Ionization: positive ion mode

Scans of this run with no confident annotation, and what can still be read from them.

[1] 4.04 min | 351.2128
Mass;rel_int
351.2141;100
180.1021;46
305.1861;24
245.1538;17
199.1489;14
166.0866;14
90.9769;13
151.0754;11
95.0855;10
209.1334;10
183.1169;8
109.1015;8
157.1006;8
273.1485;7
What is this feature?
Fragments with one fitting formula: 109.1015 C8H13+, 95.0855 C7H11+. No confident formula. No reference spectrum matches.

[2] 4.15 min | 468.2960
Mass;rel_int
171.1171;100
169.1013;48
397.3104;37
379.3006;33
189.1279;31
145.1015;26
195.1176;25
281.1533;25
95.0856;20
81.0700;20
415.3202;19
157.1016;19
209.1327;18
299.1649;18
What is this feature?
Ion formula probably C25H42NO7+. Confidence 0.55.
Assigned peaks: 209.1327 C16H17+ | 195.1176 C15H15+ | 189.1279 C13H17O+ | 171.1171 C13H15+ | 169.1013 C13H13+ | 157.1016 C12H13+ | 145.1015 C11H13+ | 95.0856 C7H11+ | 81.0700 C6H9+

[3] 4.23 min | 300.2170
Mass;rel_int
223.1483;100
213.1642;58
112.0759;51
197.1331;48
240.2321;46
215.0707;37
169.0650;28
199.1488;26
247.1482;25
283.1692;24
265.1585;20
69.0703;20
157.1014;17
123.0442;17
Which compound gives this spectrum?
Ion formula probably C16H30NO4+. A better scan would help confirm this. Confidence 0.83.
Assigned peaks: 199.1488 C15H19+ loss of CH11NO4 | 197.1331 C15H17+ loss of CH13NO4 | 157.1014 C12H13+ loss of C4H17NO4 | 123.0442 C7H7O2+ loss of C9H23NO2 | 69.0703 C5H9+

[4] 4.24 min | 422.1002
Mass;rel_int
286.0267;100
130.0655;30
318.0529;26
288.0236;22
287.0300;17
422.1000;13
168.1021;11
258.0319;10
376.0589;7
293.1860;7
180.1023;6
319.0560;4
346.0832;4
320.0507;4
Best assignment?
[M+H]+ of C20H20ClNO7, probably O-Des[2-aminoethyl]-O-carboxymethyl dehydroamlodipine, CCOC(=O)c1c(COCC(=O)O)nc(C)c(C(=O)OC)c1-c1ccccc1Cl. Confidence 0.86.
Candidates for C20H20ClNO7 [M+H]+, with the chance of each: O-Des[2-aminoethyl]-O-carboxymethyl dehydroamlodipine, CCOC(=O)c1c(COCC(=O)O)nc(C)c(C(=O)OC)c1-c1ccccc1Cl: 0.86 | not listed: 0.14
Assigned peaks: 422.1000 C20H21ClNO7+ precursor | 376.0589 C18H15ClNO6+ loss of C2H6O | 318.0529 C16H13ClNO4+ loss of C4H8O3 | 286.0267 C15H9ClNO3+ loss of C5H12O4 | 258.0319 C14H9ClNO2+ loss of C6H12O5 | 180.1023 C10H14NO2+ | 168.1021 C9H14NO2+ | 130.0655 C9H8N+

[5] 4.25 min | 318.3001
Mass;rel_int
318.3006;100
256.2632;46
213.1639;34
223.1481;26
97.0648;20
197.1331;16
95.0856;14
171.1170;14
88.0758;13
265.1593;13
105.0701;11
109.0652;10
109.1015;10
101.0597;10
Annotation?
Ion formula C18H40NO3+; adduct and structure open. A better scan would help confirm this. Confidence 0.94.
Assigned peaks: 318.3006 C18H40NO3+ precursor | 256.2632 C16H34NO+ loss of C2H6O2 | 109.1015 C8H13+ | 109.0652 C7H9O+ | 105.0701 C8H9+ | 101.0597 C5H9O2+ | 97.0648 C6H9O+ | 95.0856 C7H11+ | 88.0758 C4H10NO+

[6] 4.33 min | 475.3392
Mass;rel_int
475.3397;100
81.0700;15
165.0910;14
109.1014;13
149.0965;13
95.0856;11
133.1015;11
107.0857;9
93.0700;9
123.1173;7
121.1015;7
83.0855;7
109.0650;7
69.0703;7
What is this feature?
Tentatively 5beta-Bufol, CC(CCCC(C)(O)CO)C1CCC2C3C(O)CC4CC(O)CCC4(C)C3CC(O)C12C or a related isomer (C27H48O5, [M+Na]+). Class: Steroids and steroid derivatives. Another ion of the same compound would help confirm this. Confidence 0.51.
Assigned peaks: 475.3397 C27H48NaO5+ precursor | 165.0910 C10H13O2+ | 149.0965 C10H13O+ | 133.1015 C10H13+ | 123.1173 C9H15+ | 121.1015 C9H13+ | 109.1014 C8H13+ | 109.0650 C7H9O+ | 107.0857 C8H11+ | 95.0856 C7H11+ | 93.0700 C7H9+ | 83.0855 C6H11+ | 81.0700 C6H9+ | 69.0703 C5H9+

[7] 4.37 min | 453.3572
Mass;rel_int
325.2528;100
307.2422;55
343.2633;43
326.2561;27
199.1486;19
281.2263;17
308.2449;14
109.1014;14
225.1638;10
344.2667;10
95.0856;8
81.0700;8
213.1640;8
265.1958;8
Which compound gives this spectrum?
Ion formula C27H49O5+; adduct and structure open. Much of the strong signal is not assigned to this ion.

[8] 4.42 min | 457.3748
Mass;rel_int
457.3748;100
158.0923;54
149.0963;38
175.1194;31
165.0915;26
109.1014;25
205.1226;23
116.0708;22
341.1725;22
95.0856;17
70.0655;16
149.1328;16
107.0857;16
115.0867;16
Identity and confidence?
Ion formula probably C24H49N4O4+. Confidence 0.76.
Assigned peaks: 457.3748 C24H49N4O4+ precursor | 205.1226 C13H17O2+ | 175.1194 C6H15N4O2+ | 165.0915 C10H13O2+ | 158.0923 C6H12N3O2+ | 149.1328 C11H17+ | 149.0963 C10H13O+ | 116.0708 C5H10NO2+ | 115.0867 C5H11N2O+ | 109.1014 C8H13+ | 107.0857 C8H11+ | 95.0856 C7H11+ | 70.0655 C4H8N+

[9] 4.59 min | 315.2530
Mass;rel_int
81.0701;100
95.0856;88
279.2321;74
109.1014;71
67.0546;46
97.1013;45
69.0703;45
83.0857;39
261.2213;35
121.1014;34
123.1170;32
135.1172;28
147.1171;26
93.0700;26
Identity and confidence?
A weak lead: FA 18:1;O2, C18H34O4, [M+H]+. Confidence 0.54.
Assigned peaks: 279.2321 C18H31O2+ loss of 2 H2O | 261.2213 C18H29O+ loss of 3 H2O | 147.1171 C11H15+ loss of C7H20O4 | 135.1172 C10H15+ loss of C8H20O4 | 123.1170 C9H15+ loss of C9H20O4 | 121.1014 C9H13+ loss of C9H22O4 | 109.1014 C8H13+ | 97.1013 C7H13+ | 95.0856 C7H11+ | 93.0700 C7H9+ | 83.0857 C6H11+ | 81.0701 C6H9+ | 69.0703 C5H9+ | 67.0546 C5H7+

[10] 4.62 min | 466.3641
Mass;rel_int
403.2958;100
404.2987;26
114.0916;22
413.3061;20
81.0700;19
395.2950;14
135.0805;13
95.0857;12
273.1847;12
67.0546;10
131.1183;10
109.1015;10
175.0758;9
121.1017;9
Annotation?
Ion formula probably C26H48N3O4+. Another ion of the same compound would help confirm this. Confidence 0.60.
Assigned peaks: 403.2958 C24H39N2O3+ loss of C2H9NO | 175.0758 C11H11O2+ | 135.0805 C9H11O+ | 131.1183 C6H15N2O+ | 121.1017 C9H13+ | 114.0916 C6H12NO+ | 109.1015 C8H13+ | 95.0857 C7H11+ | 81.0700 C6H9+ | 67.0546 C5H7+

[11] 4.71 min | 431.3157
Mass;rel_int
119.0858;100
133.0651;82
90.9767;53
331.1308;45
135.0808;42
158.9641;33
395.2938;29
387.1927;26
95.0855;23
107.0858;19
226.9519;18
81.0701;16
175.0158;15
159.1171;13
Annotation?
Ion formula C27H43O4+; adduct and structure open. A better scan would help confirm this. Confidence 0.96.
Assigned peaks: 159.1171 C12H15+ | 135.0808 C9H11O+ | 133.0651 C9H9O+ | 119.0858 C9H11+ | 107.0858 C8H11+ | 95.0855 C7H11+ | 81.0701 C6H9+

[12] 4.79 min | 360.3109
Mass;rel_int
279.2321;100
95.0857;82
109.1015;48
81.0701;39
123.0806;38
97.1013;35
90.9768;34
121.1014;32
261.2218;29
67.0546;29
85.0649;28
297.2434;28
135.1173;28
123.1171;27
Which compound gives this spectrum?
Ion formula probably C20H42NO4+. Confidence 0.68.
Assigned peaks: 297.2434 C18H33O3+ loss of C2H9NO | 279.2321 C18H31O2+ loss of C2H11NO2 | 261.2218 C18H29O+ loss of C2H13NO3 | 135.1173 C10H15+ | 123.1171 C9H15+ | 123.0806 C8H11O+ | 121.1014 C9H13+ | 109.1015 C8H13+ | 97.1013 C7H13+ | 95.0857 C7H11+ | 85.0649 C5H9O+ | 81.0701 C6H9+ | 67.0546 C5H7+

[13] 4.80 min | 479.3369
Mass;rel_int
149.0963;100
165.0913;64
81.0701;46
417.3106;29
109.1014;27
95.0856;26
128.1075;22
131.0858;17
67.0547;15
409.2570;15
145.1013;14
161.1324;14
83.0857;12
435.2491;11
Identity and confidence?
Ion formula probably C28H47O6+. Confidence 0.89.
Assigned peaks: 165.0913 C10H13O2+ | 161.1324 C12H17+ | 149.0963 C10H13O+ | 145.1013 C11H13+ | 131.0858 C10H11+ | 109.1014 C8H13+ | 95.0856 C7H11+ | 83.0857 C6H11+ | 81.0701 C6H9+ | 67.0547 C5H7+

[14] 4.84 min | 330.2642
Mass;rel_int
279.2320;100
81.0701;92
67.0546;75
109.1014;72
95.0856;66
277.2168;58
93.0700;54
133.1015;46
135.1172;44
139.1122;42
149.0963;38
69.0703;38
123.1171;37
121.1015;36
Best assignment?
C18H36NO4+; most likely C18H32O4 as [M+NH4]+. No structure assigned. Confidence 0.96.
Assigned peaks: 277.2168 C18H29O2+ loss of 2 H2O + NH3 | 149.0963 C10H13O+ loss of C8H23NO3 | 139.1122 C9H15O+ loss of C9H21NO3 | 135.1172 C10H15+ loss of C8H21NO4 | 133.1015 C10H13+ loss of C8H23NO4 | 123.1171 C9H15+ | 121.1015 C9H13+ | 109.1014 C8H13+ | 95.0856 C7H11+ | 93.0700 C7H9+ | 81.0701 C6H9+ | 69.0703 C5H9+ | 67.0546 C5H7+

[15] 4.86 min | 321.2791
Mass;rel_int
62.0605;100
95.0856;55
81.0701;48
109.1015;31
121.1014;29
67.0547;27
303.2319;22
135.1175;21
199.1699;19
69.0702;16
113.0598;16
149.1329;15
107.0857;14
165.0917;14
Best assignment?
C21H37O2+; most likely C21H36O2 as [M+H]+. No structure assigned. Confidence 0.75.
Candidates for C21H36O2 [M+H]+, with the chance of each: pregnanediol, CC(O)C1CCC2C3CCC4CC(O)CCC4(C)C3CCC12C: 0.10 | bolasterone m, CC1CC2CC(O)CCC2(C)C2CCC3(C)C(CCC3(C)O)C12: 0.04 | not listed: 0.86
Assigned peaks: 199.1699 C12H23O2+ loss of C9H14 | 165.0917 C10H13O2+ loss of C11H24 | 149.1329 C11H17+ loss of C10H20O2 | 135.1175 C10H15+ loss of C11H22O2 | 121.1014 C9H13+ | 113.0598 C6H9O2+ | 109.1015 C8H13+ | 107.0857 C8H11+ | 95.0856 C7H11+ | 81.0701 C6H9+ | 69.0702 C5H9+ | 67.0547 C5H7+

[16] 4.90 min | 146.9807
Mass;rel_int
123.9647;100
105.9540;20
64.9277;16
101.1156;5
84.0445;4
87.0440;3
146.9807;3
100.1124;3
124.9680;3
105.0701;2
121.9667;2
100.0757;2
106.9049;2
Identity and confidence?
Reads as inorganic or metal-containing ion. Confidence 0.80.

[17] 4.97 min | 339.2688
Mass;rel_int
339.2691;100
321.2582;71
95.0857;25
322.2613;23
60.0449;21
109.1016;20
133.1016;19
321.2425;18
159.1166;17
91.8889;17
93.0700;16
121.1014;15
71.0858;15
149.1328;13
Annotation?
Ion formula probably C24H35O+. A better scan would help confirm this. Confidence 0.79.
Candidates for C24H34O [M+H]+, with the chance of each: CC12CCC3C(CCC4CC(=C5C=CC=C5)CCC43C)C1CCC2O: 0.10 | CC(=O)C1CCC2C3CCC4CC(=C5C=C5)CCC4(C)C3CCC12C: 0.03 | not listed: 0.87
Assigned peaks: 339.2691 C24H35O+ precursor | 321.2582 C24H33+ loss of H2O | 159.1166 C12H15+ loss of C12H20O | 149.1328 C11H17+ loss of C13H18O | 133.1016 C10H13+ | 121.1014 C9H13+ | 109.1016 C8H13+ | 95.0857 C7H11+ | 93.0700 C7H9+ | 71.0858 C5H11+

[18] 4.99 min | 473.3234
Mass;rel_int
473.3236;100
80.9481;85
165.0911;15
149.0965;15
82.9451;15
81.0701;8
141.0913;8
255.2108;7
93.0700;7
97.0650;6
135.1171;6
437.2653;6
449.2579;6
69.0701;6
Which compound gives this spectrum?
Ion formula C27H46NaO5+; adduct and structure open. Another ion of the same compound would help confirm this.

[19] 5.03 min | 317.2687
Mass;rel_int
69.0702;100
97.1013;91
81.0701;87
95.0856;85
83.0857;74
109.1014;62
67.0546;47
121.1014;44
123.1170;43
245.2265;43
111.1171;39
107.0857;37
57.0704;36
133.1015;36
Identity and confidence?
Likely 9,10-Dihydroxystearic acid, CCCCCCCCC(O)C(O)CCCCCCCC(=O)O or a close isomer (C18H36O4, [M+H]+). Confidence 0.83.
Assigned peaks: 245.2265 C18H29+ loss of H8O4 | 133.1015 C10H13+ loss of C8H24O4 | 123.1170 C9H15+ loss of C9H22O4 | 121.1014 C9H13+ loss of C9H24O4 | 111.1171 C8H15+ | 109.1014 C8H13+ | 107.0857 C8H11+ | 97.1013 C7H13+ | 95.0856 C7H11+ | 83.0857 C6H11+ | 81.0701 C6H9+ | 69.0702 C5H9+ | 67.0546 C5H7+ | 57.0704 C4H9+

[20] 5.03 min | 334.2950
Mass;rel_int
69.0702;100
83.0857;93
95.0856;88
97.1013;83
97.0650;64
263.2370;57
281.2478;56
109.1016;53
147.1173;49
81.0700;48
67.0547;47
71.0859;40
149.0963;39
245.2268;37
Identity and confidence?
Likely 9,10-Dihydroxystearic acid, CCCCCCCCC(O)C(O)CCCCCCCC(=O)O or a close isomer (C18H36O4, [M+NH4]+). Confidence 0.85.
Candidates for C18H36O4 [M+NH4]+, with the chance of each: 9,10-Dihydroxystearic acid, CCCCCCCCC(O)C(O)CCCCCCCC(=O)O: 0.46 | 9,18-dihydroxyoctadecanoic acid, O=C(O)CCCCCCCC(O)CCCCCCCCCO: 0.05 | 10,11-dihydroxy stearic acid, CCCCCCCC(O)C(O)CCCCCCCCC(=O)O: 0.04 | 10,18-dihydroxyoctadecanoic acid, O=C(O)CCCCCCCCC(O)CCCCCCCCO: 0.04 | 8,10-dihydroxyoctadecanoic acid, CCCCCCCCC(O)CC(O)CCCCCCC(=O)O: 0.03 | not listed: 0.38
Assigned peaks: 281.2478 C18H33O2+ loss of 2 H2O + NH3 | 263.2370 C18H31O+ loss of H9NO3 | 245.2268 C18H29+ loss of H11NO4 | 149.0963 C10H13O+ loss of C8H27NO3 | 147.1173 C11H15+ loss of C7H25NO4 | 109.1016 C8H13+ | 97.1013 C7H13+ | 97.0650 C6H9O+ | 95.0856 C7H11+ | 83.0857 C6H11+ | 81.0700 C6H9+ | 71.0859 C5H11+ | 69.0702 C5H9+ | 67.0547 C5H7+

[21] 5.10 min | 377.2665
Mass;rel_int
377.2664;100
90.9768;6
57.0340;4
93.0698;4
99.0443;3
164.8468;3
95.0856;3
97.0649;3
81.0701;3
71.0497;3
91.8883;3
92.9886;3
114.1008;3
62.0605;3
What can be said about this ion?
Ion formula probably C21H38NaO4+. A better scan would help confirm this. Confidence 0.77.
Assigned peaks: 377.2664 C21H38NaO4+ precursor | 99.0443 C5H7O2+ | 97.0649 C6H9O+ | 95.0856 C7H11+ | 93.0698 C7H9+ | 81.0701 C6H9+ | 71.0497 C4H7O+ | 57.0340 C3H5O+

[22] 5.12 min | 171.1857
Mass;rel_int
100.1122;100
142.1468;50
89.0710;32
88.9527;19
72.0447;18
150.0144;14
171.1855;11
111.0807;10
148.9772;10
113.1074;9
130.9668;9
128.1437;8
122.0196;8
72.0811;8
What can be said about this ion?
C10H23N2+; most likely C10H22N2 as [M+H]+. No structure assigned. Confidence 0.85.
Candidates for C10H22N2 [M+H]+, with the chance of each: N,N,N',N'-tetraethylethene-1,2-diamine, CCN(C=CN(CC)CC)CC: 0.14 | not listed: 0.86
Assigned peaks: 171.1855 C10H23N2+ precursor | 128.1437 C8H18N+ loss of C2H5N | 113.1074 C6H13N2+ loss of C4H10 | 100.1122 C6H14N+ loss of C4H9N | 72.0811 C4H10N+ loss of C6H13N

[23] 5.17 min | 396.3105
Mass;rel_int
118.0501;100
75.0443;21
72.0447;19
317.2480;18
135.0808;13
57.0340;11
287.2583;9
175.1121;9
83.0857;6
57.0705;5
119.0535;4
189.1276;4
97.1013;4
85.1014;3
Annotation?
Ion formula probably C23H42NO4+. Confidence 0.57.
Assigned peaks: 317.2480 C21H33O2+ loss of C2H9NO2 | 287.2583 C17H35O3+ loss of C6H7NO | 189.1276 C13H17O+ | 175.1121 C12H15O+ | 135.0808 C9H11O+ | 118.0501 C4H8NO3+ | 97.1013 C7H13+ | 83.0857 C6H11+ | 75.0443 C3H7O2+ | 72.0447 C3H6NO+ | 57.0705 C4H9+ | 57.0340 C3H5O+

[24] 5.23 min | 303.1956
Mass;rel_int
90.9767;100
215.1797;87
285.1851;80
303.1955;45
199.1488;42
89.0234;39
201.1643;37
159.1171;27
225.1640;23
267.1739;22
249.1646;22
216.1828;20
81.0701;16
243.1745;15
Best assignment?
C19H27O3+; most likely C19H26O3 as [M+H]+. No structure assigned. Confidence 0.92.
Candidates, with the chance of each: CC1C=C2C=CC(C)C(C=CC3CC(O)CC(=O)O3)C2CC1 as [M+H]+ (in silico): 0.11 | Monacolin J, CC1C=C2C=CC(C)C(CCC3CC(O)CC(=O)O3)C2C(O)C1 as [M+H-H2O]+: 0.04 | not listed: 0.85
Assigned peaks: 303.1955 C19H27O3+ precursor | 285.1851 C19H25O2+ loss of H2O | 267.1739 C19H23O+ loss of 2 H2O | 249.1646 C19H21+ loss of 3 H2O | 243.1745 C17H23O+ loss of C2H4O2 | 225.1640 C17H21+ loss of C2H6O3 | 215.1797 C16H23+ loss of C3H4O3 | 201.1643 C15H21+ loss of C4H6O3 | 199.1488 C15H19+ loss of C4H8O3 | 159.1171 C12H15+ loss of C7H12O3 | 89.0234 C3H5O3+ | 81.0701 C6H9+

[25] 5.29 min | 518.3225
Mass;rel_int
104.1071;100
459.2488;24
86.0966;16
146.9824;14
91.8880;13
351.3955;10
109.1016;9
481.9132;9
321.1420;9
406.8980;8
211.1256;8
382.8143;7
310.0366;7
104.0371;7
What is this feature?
Likely the lipid LPC 16:0 (C24H50NO7P, [M+Na]+). Confidence 0.82.
Assigned peaks: 459.2488 C21H41NaO7P+ loss of C3H9N | 146.9824 C2H5NaO4P+ | 109.1016 C8H13+ | 104.1071 C5H14NO+ | 86.0966 C5H12N+

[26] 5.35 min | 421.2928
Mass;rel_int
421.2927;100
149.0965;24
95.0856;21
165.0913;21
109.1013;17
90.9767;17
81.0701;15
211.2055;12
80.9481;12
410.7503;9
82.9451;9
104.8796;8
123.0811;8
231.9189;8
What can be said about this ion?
Ion formula probably C23H42NaO5+. Another ion of the same compound would help confirm this. Confidence 0.74.
Assigned peaks: 421.2927 C23H42NaO5+ precursor | 211.2055 C14H27O+ | 165.0913 C10H13O2+ | 149.0965 C10H13O+ | 123.0811 C8H11O+ | 109.1013 C8H13+ | 95.0856 C7H11+ | 81.0701 C6H9+

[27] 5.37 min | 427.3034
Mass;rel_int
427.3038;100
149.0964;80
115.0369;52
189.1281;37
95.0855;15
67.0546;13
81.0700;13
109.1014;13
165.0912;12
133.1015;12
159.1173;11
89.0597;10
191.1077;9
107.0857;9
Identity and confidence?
Fragments with one fitting formula: 165.0912 C10H13O2+, 159.1173 C12H15+, 149.0964 C10H13O+, 133.1015 C10H13+, 109.1014 C8H13+, 107.0857 C8H11+, 95.0855 C7H11+, 89.0597 C4H9O2+, 81.0700 C6H9+, 67.0546 C5H7+. Tentative formulas, best first: C22H44NaO6+ (96% of fragment height). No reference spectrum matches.

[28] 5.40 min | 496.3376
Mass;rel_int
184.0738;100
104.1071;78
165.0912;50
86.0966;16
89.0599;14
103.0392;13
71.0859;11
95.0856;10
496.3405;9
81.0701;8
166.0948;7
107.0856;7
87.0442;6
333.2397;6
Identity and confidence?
Fragments with one fitting formula: 165.0912 C10H13O2+, 107.0856 C8H11+, 104.1071 C5H14NO+, 103.0392 C4H7O3+, 95.0856 C7H11+, 89.0599 C4H9O2+, 87.0442 C4H7O2+, 86.0966 C5H12N+, 81.0701 C6H9+, 71.0859 C5H11+. Possible markers: 104.1071 (choline). No confident formula. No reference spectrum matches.

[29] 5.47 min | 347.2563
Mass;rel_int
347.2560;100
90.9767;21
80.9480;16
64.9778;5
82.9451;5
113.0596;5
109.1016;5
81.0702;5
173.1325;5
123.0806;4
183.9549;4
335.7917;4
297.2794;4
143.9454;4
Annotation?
Ion formula probably C20H36NaO3+. Another ion of the same compound would help confirm this.
